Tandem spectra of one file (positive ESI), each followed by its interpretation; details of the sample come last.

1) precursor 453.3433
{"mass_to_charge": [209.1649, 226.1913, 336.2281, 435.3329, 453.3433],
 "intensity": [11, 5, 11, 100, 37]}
Unassigned. It comes off at 69.8 min.

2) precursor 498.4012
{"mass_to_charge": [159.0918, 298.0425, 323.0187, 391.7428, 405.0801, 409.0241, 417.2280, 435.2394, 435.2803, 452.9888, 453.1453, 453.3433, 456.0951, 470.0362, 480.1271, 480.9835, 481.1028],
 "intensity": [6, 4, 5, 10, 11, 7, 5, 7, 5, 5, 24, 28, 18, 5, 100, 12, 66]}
Low-mass fragments fit 159.0918 C10H11N2+. It comes off at 69.8 min.

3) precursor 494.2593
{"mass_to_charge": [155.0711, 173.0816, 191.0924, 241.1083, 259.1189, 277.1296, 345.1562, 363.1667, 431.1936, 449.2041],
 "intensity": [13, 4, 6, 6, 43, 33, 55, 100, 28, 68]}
Low-mass fragments fit 155.0711 C8H11O3+. It comes off at 70.0 min.

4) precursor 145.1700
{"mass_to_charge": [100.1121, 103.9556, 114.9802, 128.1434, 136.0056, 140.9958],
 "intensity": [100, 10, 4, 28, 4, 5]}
Low-mass fragments fit 128.1434 C8H18N+, 100.1121 C6H14N+. It comes off at 70.0 min.

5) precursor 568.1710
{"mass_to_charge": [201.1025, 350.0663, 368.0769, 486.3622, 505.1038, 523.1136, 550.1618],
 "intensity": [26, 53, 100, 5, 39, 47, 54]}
Not annotated. It comes off at 70.0 min.

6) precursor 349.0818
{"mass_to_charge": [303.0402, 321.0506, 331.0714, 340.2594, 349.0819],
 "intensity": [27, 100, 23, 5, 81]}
No annotation. It comes off at 70.1 min.

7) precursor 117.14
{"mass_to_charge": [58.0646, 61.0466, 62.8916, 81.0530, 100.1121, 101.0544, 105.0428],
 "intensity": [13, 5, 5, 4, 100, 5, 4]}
Low-mass fragments fit 100.1121 C6H14N+, 58.0646 C3H8N+. It comes off at 70.2 min.

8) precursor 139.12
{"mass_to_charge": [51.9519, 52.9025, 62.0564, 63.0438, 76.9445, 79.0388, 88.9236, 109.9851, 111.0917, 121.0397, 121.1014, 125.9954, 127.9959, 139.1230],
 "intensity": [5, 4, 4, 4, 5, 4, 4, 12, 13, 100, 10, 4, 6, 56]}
Unknown. It comes off at 70.2 min.

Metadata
Source given for the study: environmental samples
Acquired on: LTQ Orbitrap Velos Pro
Setting: Alex Branch stream
Material: stream water
Health: hydraulic fracturing impacted
Microcosm type: abiotic
Treatment: DBNPA biocide
Time: day 14
Project: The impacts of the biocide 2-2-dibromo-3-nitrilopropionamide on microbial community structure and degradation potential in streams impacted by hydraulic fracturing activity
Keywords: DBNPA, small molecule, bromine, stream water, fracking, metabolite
